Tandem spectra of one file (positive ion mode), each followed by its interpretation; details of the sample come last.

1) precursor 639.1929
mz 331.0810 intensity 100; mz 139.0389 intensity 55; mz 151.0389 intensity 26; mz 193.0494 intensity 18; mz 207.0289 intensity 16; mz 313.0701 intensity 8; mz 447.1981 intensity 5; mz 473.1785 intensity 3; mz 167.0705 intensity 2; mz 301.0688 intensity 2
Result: Likely formula C29H34O16 ([M+H]+, ion C29H35O16+). This scan alone may not settle the call. Elutes at 333 s.
Fragment ions: 139.0389: C7H7O3+; 151.0389: C8H7O3+; 193.0494: C10H9O4+; 207.0289: C10H7O5+; 313.0701: C17H13O6+; 331.0810: C17H15O7+

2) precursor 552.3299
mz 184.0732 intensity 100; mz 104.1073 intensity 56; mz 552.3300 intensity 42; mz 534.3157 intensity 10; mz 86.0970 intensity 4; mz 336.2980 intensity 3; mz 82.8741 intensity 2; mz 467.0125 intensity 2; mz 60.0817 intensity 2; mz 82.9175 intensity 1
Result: A weak lead: LPC 18:2;O2, C26H50NO9P, [M+H]+. Elutes at 335 s.
Fragment ions: 86.0970: C5H12N+; 104.1073: C5H14NO+; 184.0732: C5H15NO4P+; 552.3300: precursor

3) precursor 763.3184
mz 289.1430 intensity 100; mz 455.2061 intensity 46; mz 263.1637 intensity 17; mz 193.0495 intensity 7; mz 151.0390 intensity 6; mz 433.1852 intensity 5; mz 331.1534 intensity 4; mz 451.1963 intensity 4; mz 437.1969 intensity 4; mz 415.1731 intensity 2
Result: Likely formula C38H50O16 ([M+H]+, ion C38H51O16+). Elutes at 336 s.
Fragment ions: 151.0390: C8H7O3+; 193.0495: C10H9O4+; 263.1637: C16H23O3+; 289.1430: C17H21O4+; 331.1534: C19H23O5+; 433.1852: C23H29O8+; 455.2061: C26H31O7+

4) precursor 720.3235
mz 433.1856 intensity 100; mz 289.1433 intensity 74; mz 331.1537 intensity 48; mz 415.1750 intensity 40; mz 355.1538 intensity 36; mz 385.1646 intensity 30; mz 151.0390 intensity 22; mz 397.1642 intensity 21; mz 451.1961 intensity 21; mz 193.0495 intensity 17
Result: Likely formula C36H46O14 ([M+NH4]+, ion C36H50NO14+). Elutes at 343 s.
Fragment ions: 151.0390: C8H7O3+; 193.0495: C10H9O4+; 289.1433: C17H21O4+; 331.1537: C19H23O5+; 355.1538: C21H23O5+; 385.1646: C22H25O6+; 397.1642: C23H25O6+; 415.1750: C23H27O7+; 433.1856: C23H29O8+; 451.1961: C23H31O9+

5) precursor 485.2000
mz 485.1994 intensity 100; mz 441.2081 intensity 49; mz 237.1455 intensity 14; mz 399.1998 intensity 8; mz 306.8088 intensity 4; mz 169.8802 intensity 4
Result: Likely formula C21H34O11 ([M+Na]+, ion C21H34NaO11+). Elutes at 346 s.

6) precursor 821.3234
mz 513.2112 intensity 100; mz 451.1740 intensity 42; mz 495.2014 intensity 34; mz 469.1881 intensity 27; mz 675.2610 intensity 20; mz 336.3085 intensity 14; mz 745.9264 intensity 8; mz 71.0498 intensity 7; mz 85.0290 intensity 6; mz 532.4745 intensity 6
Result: Ion formula probably C40H53O18+. Elutes at 347 s.
Fragment ions: 71.0498: C4H7O+; 85.0290: C4H5O2+; 451.1740: C26H27O7+; 495.2014: C28H31O8+; 513.2112: C28H33O9+

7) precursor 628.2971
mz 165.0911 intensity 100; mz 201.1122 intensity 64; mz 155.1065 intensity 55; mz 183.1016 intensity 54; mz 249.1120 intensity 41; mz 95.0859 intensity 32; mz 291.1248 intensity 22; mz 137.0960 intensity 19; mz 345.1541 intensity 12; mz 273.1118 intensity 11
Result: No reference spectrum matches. No confident formula. Fragments with one fitting formula: 155.1065 C9H15O2+, 137.0960 C9H13O+, 95.0859 C7H11+. Elutes at 348 s.

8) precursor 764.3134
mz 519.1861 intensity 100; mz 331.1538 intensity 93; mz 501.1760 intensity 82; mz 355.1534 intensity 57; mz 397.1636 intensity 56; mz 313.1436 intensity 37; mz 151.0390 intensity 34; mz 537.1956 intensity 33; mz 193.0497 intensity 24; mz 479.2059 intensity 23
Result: Ion formula probably C37H50NO16+. This scan alone may not settle the call. Elutes at 348 s.
Fragment ions: 151.0390: C8H7O3+; 193.0497: C10H9O4+; 313.1436: C19H21O4+; 331.1538: C19H23O5+; 355.1534: C21H23O5+; 397.1636: C23H25O6+; 479.2059: C28H31O7+; 501.1760: C26H29O10+; 519.1861: C26H31O11+; 537.1956: C26H33O12+

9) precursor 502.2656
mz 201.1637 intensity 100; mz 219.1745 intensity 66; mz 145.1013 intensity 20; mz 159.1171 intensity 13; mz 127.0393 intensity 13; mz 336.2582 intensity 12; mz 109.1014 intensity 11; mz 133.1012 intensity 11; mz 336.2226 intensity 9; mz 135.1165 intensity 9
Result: Likely formula C24H36O10 ([M+NH4]+, ion C24H40NO10+). Elutes at 352 s.
Fragment ions: 109.1014: C8H13+; 127.0393: C6H7O3+; 133.1012: C10H13+; 135.1165: C10H15+; 145.1013: C11H13+; 159.1171: C12H15+; 201.1637: C15H21+; 219.1745: C15H23O+

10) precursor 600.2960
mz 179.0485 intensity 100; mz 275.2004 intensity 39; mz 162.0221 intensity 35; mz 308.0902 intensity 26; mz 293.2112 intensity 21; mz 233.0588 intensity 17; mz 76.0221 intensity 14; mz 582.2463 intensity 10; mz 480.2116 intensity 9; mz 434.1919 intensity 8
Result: Ion formula probably C28H46N3O9S+. Elutes at 353 s.
Fragment ions: 76.0221: C2H6NS+; 162.0221: C5H8NO3S+; 233.0588: C8H13N2O4S+; 275.2004: C18H27O2+; 293.2112: C18H29O3+; 308.0902: C15H16O7+•; 434.1919: C21H28N3O7+

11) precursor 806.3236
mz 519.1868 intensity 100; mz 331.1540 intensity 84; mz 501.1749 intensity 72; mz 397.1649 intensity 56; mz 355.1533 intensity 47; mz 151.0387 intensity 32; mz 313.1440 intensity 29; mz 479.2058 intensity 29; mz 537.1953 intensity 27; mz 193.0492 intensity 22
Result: Likely formula C39H48O17 ([M+NH4]+, ion C39H52NO17+). Elutes at 354 s.
Fragment ions: 151.0387: C8H7O3+; 193.0492: C10H9O4+; 313.1440: C19H21O4+; 331.1540: C19H23O5+; 355.1533: C21H23O5+; 397.1649: C23H25O6+; 479.2058: C28H31O7+; 501.1749: C26H29O10+; 519.1868: C26H31O11+; 537.1953: C26H33O12+

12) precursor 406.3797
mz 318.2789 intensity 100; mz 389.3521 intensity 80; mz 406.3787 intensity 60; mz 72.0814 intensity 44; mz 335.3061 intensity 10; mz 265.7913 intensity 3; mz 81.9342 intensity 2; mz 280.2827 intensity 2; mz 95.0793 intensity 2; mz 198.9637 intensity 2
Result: Probably FA 18:3 amide of spermidine, C25H47N3O, as [M+H]+. Elutes at 360 s.
Fragment ions: 72.0814: C4H10N+; 318.2789: C21H36NO+ (loss of C4H12N2); 335.3061: C21H39N2O+ (loss of C4H9N); 389.3521: C25H45N2O+ (loss of NH3); 406.3787: precursor

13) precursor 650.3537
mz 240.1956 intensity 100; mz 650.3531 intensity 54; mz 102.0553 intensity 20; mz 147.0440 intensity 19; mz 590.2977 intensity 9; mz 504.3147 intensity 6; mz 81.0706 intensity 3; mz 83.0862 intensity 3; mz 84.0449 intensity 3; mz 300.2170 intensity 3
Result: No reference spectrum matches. Ranked ion formulas (unconfirmed): C34H52NO11+ (score 0.64, explains 78%). Under C34H52NO11+: fragment formulas: 590.2977 C31H44NO10+, 240.1956 C14H26NO2+, 147.0440 C9H7O2+. Elutes at 362 s.

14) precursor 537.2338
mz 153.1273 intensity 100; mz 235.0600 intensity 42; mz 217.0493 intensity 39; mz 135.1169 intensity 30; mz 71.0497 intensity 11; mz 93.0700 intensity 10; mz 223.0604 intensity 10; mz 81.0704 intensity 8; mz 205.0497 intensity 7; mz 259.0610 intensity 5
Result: Ion formula probably C27H37O11+. Elutes at 370 s.
Fragment ions: 71.0497: C4H7O+; 81.0704: C6H9+; 93.0700: C7H9+; 135.1169: C10H15+; 153.1273: C10H17O+; 205.0497: C11H9O4+; 217.0493: C12H9O4+; 223.0604: C11H11O5+; 235.0600: C12H11O5+; 259.0610: C14H11O5+

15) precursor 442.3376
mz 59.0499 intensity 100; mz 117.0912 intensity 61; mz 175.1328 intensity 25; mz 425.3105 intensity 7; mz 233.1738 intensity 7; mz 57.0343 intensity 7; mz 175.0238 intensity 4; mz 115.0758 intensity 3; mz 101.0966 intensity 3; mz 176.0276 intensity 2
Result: [M+NH4]+ of C21H44O8, probably PPG (7), CC(O)COC(C)COC(C)COC(C)COC(C)COC(C)COC(C)CO. Elutes at 371 s.
Fragment ions: 57.0343: C3H5O+; 59.0499: C3H7O+; 117.0912: C6H13O2+; 175.1328: C9H19O3+; 425.3105: C21H45O8+ (loss of NH3)
Candidates for C21H44O8 [M+NH4]+, with the chance of each: PPG (7), CC(O)COC(C)COC(C)COC(C)COC(C)COC(C)COC(C)CO: 0.86; CC(O)COCC(C)OCC(C)OCC(C)OCC(C)OCC(C)OCC(C)O: 0.03; not listed: 0.11

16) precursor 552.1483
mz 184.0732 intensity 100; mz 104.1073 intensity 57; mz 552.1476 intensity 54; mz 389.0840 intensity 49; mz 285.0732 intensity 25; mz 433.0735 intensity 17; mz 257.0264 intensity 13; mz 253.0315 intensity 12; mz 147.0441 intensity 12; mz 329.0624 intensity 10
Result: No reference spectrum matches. Ranked ion formulas (unconfirmed): C26H27NNaO11+ (score 0.27, explains 90%); C32H26NO6S+ (score 0.09, explains 86%). Fragments with one fitting formula: 104.1073 C5H14NO+. Elutes at 376 s.

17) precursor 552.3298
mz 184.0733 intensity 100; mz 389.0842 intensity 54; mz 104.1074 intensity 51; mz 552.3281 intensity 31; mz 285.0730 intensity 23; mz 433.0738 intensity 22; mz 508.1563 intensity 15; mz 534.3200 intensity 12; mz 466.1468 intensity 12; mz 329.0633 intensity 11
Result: A weak lead: PC 18:1;O, C26H50NO9P, [M+H]+. Elutes at 377 s.
Fragment ions: 104.1074: C5H14NO+; 184.0733: C5H15NO4P+; 285.0730: C9H18O8P+; 534.3200: C26H49NO8P+ (loss of H2O); 552.3281: precursor

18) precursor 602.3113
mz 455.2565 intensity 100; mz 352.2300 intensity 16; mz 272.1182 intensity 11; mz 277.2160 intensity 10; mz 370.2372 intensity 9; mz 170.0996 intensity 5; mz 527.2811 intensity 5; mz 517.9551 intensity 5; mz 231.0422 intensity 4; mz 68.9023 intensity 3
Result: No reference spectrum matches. Ranked ion formulas (unconfirmed): C31H49NNaO7S+ (score 0.14, explains 89%). Elutes at 379 s.

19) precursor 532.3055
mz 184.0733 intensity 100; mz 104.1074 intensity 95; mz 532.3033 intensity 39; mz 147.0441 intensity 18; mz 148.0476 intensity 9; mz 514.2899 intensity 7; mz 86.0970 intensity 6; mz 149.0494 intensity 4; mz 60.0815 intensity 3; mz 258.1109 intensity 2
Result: Probably PC 18:3, C26H46NO8P, as [M+H]+. Elutes at 380 s.
Fragment ions: 86.0970: C5H12N+; 104.1074: C5H14NO+; 147.0441: C9H7O2+; 184.0733: C5H15NO4P+; 532.3033: precursor

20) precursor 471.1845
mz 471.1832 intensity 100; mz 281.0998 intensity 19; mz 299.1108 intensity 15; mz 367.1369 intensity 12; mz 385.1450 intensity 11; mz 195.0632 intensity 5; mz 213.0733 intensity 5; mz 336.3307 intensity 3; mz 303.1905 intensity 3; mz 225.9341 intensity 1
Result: [M+Na]+ of C20H32O11, probably CC(O)CC(=O)OC(C)CC(=O)OC(C)CC(=O)OC(C)CC(=O)OC(C)CC(=O)O. Elutes at 383 s.
Fragment ions: 195.0632: C8H12NaO4+; 213.0733: C8H14NaO5+; 281.0998: C12H18NaO6+; 299.1108: C12H20NaO7+; 367.1369: C16H24NaO8+; 471.1832: precursor
Candidates for C20H32O11 [M+Na]+, with the chance of each: CC(O)CC(=O)OC(C)CC(=O)OC(C)CC(=O)OC(C)CC(=O)OC(C)CC(=O)O: 0.78; not listed: 0.22

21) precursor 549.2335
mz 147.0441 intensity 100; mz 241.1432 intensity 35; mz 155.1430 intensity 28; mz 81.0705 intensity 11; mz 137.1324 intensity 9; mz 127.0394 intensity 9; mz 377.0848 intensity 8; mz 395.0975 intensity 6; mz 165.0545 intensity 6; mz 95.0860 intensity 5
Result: Likely formula C28H36O11 ([M+H]+, ion C28H37O11+). Elutes at 386 s.
Fragment ions: 81.0705: C6H9+; 95.0860: C7H11+; 127.0394: C6H7O3+; 137.1324: C10H17+; 147.0441: C9H7O2+; 155.1430: C10H19O+; 165.0545: C9H9O3+; 241.1432: C13H21O4+; 395.0975: C18H19O10+

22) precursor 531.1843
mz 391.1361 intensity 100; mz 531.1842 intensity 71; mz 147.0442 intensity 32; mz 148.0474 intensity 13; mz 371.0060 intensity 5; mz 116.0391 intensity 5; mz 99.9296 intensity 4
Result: Ion formula probably C25H32NaO11+. Elutes at 390 s.
Fragment ions: 147.0442: C9H7O2+; 391.1361: C18H24NaO8+; 531.1842: precursor

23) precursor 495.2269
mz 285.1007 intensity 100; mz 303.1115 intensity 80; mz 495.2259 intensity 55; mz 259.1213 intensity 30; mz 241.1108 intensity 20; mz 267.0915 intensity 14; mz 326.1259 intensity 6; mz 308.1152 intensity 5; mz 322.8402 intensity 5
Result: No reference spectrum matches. No confident formula. Elutes at 391 s.

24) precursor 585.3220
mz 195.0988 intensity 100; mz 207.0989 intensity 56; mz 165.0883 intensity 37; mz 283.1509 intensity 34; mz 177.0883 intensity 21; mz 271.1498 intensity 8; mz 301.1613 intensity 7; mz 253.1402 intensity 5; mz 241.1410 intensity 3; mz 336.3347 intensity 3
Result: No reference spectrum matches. No confident formula. Elutes at 392 s.

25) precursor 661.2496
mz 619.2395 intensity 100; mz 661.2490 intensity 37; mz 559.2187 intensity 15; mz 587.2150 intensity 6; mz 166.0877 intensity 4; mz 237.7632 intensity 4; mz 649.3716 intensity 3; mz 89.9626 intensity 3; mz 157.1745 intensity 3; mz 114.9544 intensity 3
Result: Ion formula probably C33H41O14+. Another ion of the same compound would help confirm this. Elutes at 392 s.
Fragment ions: 559.2187: C29H35O11+; 619.2395: C31H39O13+ (loss of C2H2O); 661.2490: precursor

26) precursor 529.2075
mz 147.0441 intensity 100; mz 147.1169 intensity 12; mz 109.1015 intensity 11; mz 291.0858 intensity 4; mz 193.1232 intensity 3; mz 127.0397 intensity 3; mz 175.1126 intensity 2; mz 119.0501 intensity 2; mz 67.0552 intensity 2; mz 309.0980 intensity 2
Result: Ion formula probably C28H33O10+. Elutes at 394 s.
Fragment ions: 109.1015: C8H13+; 147.0441: C9H7O2+; 147.1169: C11H15+; 291.0858: C15H15O6+

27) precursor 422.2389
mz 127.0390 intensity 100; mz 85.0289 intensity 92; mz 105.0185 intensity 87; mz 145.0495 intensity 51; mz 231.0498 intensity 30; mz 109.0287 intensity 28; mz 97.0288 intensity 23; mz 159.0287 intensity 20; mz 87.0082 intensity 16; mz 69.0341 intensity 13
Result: Likely formula C19H32O9 ([M+NH4]+, ion C19H36NO9+). Elutes at 396 s.
Fragment ions: 69.0341: C4H5O+; 85.0289: C4H5O2+; 87.0082: C3H3O3+; 97.0288: C5H5O2+; 105.0185: C3H5O4+; 109.0287: C6H5O2+; 127.0390: C6H7O3+; 145.0495: C6H9O4+; 159.0287: C6H7O5+; 231.0498: C9H11O7+
Candidates for C19H32O9 [M+NH4]+, with the chance of each: CC(C)=CCCC(C)CCOC1OC(COC(=O)CC(=O)O)C(O)C(O)C1O: 0.34; not listed: 0.66

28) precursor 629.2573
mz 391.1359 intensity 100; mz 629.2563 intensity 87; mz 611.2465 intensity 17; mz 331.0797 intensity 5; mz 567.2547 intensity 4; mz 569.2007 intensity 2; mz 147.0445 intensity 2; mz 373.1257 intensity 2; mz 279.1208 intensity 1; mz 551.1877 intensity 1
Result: Likely formula C31H42O12 ([M+Na]+, ion C31H42NaO12+). Elutes at 396 s.
Fragment ions: 331.0797: C15H16NaO7+; 391.1359: C18H24NaO8+; 611.2465: C31H40NaO11+ (loss of H2O); 629.2563: precursor

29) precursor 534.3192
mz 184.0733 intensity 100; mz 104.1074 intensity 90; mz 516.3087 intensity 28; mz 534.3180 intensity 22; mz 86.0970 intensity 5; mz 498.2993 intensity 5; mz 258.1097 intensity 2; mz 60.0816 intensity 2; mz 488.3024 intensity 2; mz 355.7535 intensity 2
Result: Probably PC 18:2, C26H48NO8P, as [M+H]+. Elutes at 397 s.
Fragment ions: 86.0970: C5H12N+; 104.1074: C5H14NO+; 184.0733: C5H15NO4P+; 498.2993: C26H45NO6P+ (loss of 2 H2O); 516.3087: C26H47NO7P+ (loss of H2O); 534.3180: precursor

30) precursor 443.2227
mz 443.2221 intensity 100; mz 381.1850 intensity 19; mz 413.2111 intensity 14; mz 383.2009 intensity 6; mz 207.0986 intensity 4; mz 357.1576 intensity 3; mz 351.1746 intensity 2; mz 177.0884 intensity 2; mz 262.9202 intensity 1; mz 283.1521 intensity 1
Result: [M+Na]+ of C16H32N6O7; a weak lead is COCOCN(COC)c1nc(N(COC)COC)nc(N(COC)COC)n1 or something close to it. Class: Organonitrogen compounds. Elutes at 398 s.
Fragment ions: 351.1746: C13H24N6NaO4+ (loss of C3H8O3); 381.1850: C14H26N6NaO5+ (loss of C2H6O2); 383.2009: C14H28N6NaO5+ (loss of C2H4O2); 413.2111: C15H30N6NaO6+ (loss of CH2O); 443.2221: precursor
Candidates for C16H32N6O7 [M+Na]+, with the chance of each: COCOCN(COC)c1nc(N(COC)COC)nc(N(COC)COC)n1: 0.27; COCN(COC)c1nc(N(COC)COC)nc(N(COC)COCCO)n1 (in silico): 0.12; not listed: 0.61

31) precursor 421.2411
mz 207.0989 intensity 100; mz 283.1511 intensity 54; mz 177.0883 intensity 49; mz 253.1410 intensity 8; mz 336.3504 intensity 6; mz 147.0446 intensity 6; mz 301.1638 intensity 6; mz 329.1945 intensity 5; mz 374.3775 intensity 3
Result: [M+H]+ of C16H32N6O7, probably COCOCN(COC)c1nc(N(COC)COC)nc(N(COC)COC)n1. Class: Organonitrogen compounds. Elutes at 399 s.
Fragment ions: 147.0446: C9H7O2+; 177.0883: C7H9N6+; 207.0989: C8H11N6O+; 283.1511: C10H23N2O7+
Candidates for C16H32N6O7 [M+H]+, with the chance of each: COCOCN(COC)c1nc(N(COC)COC)nc(N(COC)COC)n1: 0.75; not listed: 0.25

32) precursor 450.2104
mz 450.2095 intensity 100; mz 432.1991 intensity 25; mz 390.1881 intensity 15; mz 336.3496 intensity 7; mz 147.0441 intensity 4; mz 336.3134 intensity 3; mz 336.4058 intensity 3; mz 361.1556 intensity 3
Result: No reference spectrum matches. Ranked ion formulas (unconfirmed): C21H33NNaO8+ (score 0.86, explains 58%). If right, neutral C21H33NO8, [M+Na]+. Under C21H33NNaO8+: assigned ions: 432.1991 C21H31NNaO7+, 390.1881 C19H29NNaO6+, 147.0441 C9H7O2+. Losses from the precursor: H2O to 432.1991. Elutes at 401 s.

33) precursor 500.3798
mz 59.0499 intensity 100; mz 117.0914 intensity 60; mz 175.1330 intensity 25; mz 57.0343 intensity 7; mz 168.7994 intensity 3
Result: [M+NH4]+ of C24H50O9, probably PPG (8), CC(O)COC(C)COC(C)COC(C)COC(C)COC(C)COC(C)COC(C)CO. Class: Organooxygen compounds. Elutes at 402 s.
Fragment ions: 57.0343: C3H5O+; 59.0499: C3H7O+; 117.0914: C6H13O2+; 175.1330: C9H19O3+
Candidates for C24H50O9 [M+NH4]+, with the chance of each: PPG (8), CC(O)COC(C)COC(C)COC(C)COC(C)COC(C)COC(C)COC(C)CO: 0.72; CC(O)COC(C)COC(C)COC(C)COCC(C)OCC(C)OCC(C)OCC(C)O: 0.06; not listed: 0.22

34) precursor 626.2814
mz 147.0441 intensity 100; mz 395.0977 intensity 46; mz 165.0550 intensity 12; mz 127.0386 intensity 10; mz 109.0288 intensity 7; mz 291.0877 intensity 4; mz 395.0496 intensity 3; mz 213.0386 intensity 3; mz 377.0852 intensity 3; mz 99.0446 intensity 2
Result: Likely formula C30H40O13 ([M+NH4]+, ion C30H44NO13+). Elutes at 403 s.
Fragment ions: 109.0288: C6H5O2+; 127.0386: C6H7O3+; 147.0441: C9H7O2+; 165.0550: C9H9O3+; 395.0977: C18H19O10+

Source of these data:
Organism: Citrus hystrix
MS platform: Orbitrap Fusion
This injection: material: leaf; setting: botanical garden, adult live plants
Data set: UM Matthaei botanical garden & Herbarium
